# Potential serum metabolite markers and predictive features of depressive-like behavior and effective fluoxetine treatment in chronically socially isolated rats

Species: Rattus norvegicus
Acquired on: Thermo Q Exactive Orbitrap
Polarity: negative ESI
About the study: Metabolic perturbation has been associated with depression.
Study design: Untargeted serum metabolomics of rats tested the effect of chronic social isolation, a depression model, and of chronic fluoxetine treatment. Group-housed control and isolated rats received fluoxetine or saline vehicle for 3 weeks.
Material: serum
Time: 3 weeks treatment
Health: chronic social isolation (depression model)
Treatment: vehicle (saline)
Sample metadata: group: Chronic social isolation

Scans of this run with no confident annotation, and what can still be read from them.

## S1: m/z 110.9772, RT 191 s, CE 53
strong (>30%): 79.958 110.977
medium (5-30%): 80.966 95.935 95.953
Likely inorganic or metal-containing ion. Estimated probability 0.80.

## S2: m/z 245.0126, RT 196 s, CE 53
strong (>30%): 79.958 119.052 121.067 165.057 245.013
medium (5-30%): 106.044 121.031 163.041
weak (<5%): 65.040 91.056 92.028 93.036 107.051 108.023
Best ion formula, uncertain: C9H9O6S-. This scan alone may not settle the call.

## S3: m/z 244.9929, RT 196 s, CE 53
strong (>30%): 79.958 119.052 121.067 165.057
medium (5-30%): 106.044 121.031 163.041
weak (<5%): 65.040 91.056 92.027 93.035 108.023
Ion C9H7O6S-, likely [M-H]- of C9H8O6S; structure open. What was isolated is the M+2 isotope of that ion. Estimated probability 0.74. The spectrum may be mixed.

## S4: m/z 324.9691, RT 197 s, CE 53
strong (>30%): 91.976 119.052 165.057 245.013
Ion C9H9O9S2-, likely [M-H]- of C9H10O9S2; structure open. Estimated probability 0.82.
Possible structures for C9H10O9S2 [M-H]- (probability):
O=C(CCc1ccc(OS(=O)(=O)O)cc1)OS(=O)(=O)O (in silico) (5%)
O=C(CCc1cccc(OS(=O)(=O)O)c1)OS(=O)(=O)O (in silico) (3%)
O=C(O)CCc1ccc(OS(=O)(=O)O)c(S(=O)(=O)O)c1 (in silico) (3%)
something else (89%)
Peak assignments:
245.013 C9H9O6S-
165.057 C9H9O3-
119.052 C8H7O-

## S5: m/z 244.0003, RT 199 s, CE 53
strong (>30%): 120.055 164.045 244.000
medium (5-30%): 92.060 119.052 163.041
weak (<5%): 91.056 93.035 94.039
Best ion formula, uncertain: C9H7O6S-. What was isolated is the M+1 isotope of that ion.

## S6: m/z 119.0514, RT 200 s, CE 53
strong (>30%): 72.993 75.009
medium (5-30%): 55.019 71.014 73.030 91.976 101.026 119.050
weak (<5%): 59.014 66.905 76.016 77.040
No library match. No formula scored well. The spectrum may be mixed.

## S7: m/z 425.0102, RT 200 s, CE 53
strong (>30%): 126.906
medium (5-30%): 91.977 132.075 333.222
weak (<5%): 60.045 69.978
Likely inorganic or metal-containing ion. Estimated probability 0.65.

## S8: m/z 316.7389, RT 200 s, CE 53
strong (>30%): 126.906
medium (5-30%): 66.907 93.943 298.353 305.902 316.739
Likely inorganic or metal-containing ion. Estimated probability 0.65.

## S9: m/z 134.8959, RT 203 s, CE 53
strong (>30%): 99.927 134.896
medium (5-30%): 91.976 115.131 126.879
Likely inorganic or metal-containing ion. Estimated probability 0.65.

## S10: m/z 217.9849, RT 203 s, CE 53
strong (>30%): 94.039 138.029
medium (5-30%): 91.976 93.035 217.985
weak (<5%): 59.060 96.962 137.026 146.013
Best ion formula, uncertain: C7H5O6S-. What was isolated is the M+1 isotope of that ion.

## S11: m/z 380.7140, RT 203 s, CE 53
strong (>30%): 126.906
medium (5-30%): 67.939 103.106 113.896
Likely inorganic or metal-containing ion. Estimated probability 0.65.

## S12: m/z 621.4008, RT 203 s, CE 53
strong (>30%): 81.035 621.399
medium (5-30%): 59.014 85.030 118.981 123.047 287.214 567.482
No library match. No formula scored well.

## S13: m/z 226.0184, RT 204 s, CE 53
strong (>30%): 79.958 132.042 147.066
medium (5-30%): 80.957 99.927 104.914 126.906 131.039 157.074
Best ion formula, uncertain: C9H8NO4S-. This scan alone may not settle the call.

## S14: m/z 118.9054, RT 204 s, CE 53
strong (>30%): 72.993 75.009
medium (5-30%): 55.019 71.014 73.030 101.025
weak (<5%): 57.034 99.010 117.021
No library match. No formula scored well. The spectrum may be mixed.

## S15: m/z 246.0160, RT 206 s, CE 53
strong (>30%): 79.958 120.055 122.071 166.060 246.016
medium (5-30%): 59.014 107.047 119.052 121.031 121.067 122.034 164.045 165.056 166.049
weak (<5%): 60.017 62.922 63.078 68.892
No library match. No formula scored well. Neutral losses: SO3 to 166.060.

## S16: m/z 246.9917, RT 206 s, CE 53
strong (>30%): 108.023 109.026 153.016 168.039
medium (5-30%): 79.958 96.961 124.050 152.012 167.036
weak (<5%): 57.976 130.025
Ion C8H7O7S-, likely [M-H]- of C8H8O7S; structure open. Much of the strong signal is not assigned to this ion.

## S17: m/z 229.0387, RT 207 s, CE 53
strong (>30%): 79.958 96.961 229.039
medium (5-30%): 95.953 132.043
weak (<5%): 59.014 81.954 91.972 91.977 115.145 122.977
[M-H]- of C6H14O7S, probably 2-[2-(2-hydroxyethoxy)ethoxy]ethyl hydrogen sulfate, O=S(=O)(O)OCCOCCOCCO. Likely class: Organic sulfuric acids and derivatives. Estimated probability 0.73.
Possible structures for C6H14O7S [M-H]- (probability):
2-[2-(2-hydroxyethoxy)ethoxy]ethyl hydrogen sulfate, O=S(=O)(O)OCCOCCOCCO (73%)
something else (27%)
Peak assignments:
229.039 C6H13O7S- (precursor)
96.961 HO4S- hydrogen sulfate

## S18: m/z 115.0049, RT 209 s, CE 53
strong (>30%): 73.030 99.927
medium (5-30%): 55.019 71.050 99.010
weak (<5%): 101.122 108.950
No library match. No formula scored well.

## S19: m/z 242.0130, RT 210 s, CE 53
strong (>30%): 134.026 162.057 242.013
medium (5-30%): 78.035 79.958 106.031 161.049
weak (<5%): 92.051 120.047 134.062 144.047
Ion C9H8NO5S-, likely [M-H]- of C9H9NO5S; structure open. Likely class: Organic sulfuric acids and derivatives. Estimated probability 0.82.
Possible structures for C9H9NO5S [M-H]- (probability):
C=CC(=O)Nc1ccc(OS(=O)(=O)O)cc1 (in silico) (15%)
O=C1CCc2cc(OS(=O)(=O)O)ccc2N1 (in silico) (5%)
something else (80%)
Peak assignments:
242.013 C9H8NO5S- (precursor)
162.057 C9H8NO2-
144.047 C9H6NO-
134.026 C7H4NO2-
78.035 C5H4N-

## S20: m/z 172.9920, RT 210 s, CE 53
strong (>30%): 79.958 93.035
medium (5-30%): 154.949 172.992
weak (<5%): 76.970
Ion C6H5O4S-, likely [M-H]- of C6H6O4S; structure open. Estimated probability 0.85.
Possible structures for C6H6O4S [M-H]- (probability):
O-phenolsulfonic acid, O=S(=O)(O)c1ccccc1O (20%)
Phenylsulfate, O=S(=O)(O)Oc1ccccc1 (18%)
Phenolsulfonic acid, O=S(=O)(O)c1ccc(O)cc1 (9%)
m-Phenolsulfonic acid, O=S(=O)(O)c1cccc(O)c1 (9%)
4-oxocyclohexa-1,5-diene-1-sulfonic acid, O=C1C=CC(S(=O)(=O)O)=CC1 (8%)
something else (36%)
Peak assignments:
172.992 C6H5O4S- (precursor)
93.035 C6H5O-

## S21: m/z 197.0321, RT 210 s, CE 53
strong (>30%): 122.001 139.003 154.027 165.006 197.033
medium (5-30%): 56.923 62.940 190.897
Ion C6H5N4O4-, likely [M-H]- of C6H6N4O4; structure open.

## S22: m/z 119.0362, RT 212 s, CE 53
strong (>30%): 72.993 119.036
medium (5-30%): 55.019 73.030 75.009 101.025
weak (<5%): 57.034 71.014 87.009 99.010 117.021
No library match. No formula scored well. Neutral losses: H2O to 101.025.

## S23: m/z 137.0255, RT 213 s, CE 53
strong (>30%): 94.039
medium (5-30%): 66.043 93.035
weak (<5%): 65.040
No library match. No formula scored well. Neutral losses: CO2 to 93.035.

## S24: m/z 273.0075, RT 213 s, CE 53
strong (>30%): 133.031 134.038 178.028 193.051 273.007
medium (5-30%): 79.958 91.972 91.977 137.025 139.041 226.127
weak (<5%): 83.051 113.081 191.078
[M-H]- of C10H10O7S; best candidate, uncertain: ferulic acid 4-sulfate, COc1cc(C=CC(=O)O)ccc1OS(=O)(=O)O. Likely class: Cinnamic acids and derivatives. Estimated probability 0.54.
Possible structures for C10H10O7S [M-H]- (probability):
ferulic acid 4-sulfate, COc1cc(C=CC(=O)O)ccc1OS(=O)(=O)O (54%)
Isoferulic acid 3-sulfate, COc1ccc(C=CC(=O)O)cc1OS(=O)(=O)O (9%)
something else (37%)
Peak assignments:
273.007 C10H9O7S- (precursor)
193.051 C10H9O4-
178.028 C9H6O4-•
139.041 C7H7O3-
137.025 C7H5O3-
134.038 C8H6O2-•
133.031 C8H5O2-

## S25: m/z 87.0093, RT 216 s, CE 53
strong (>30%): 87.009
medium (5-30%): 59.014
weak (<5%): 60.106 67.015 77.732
Ion C3H3O3-, likely [M-H]- of C3H4O3; structure open.
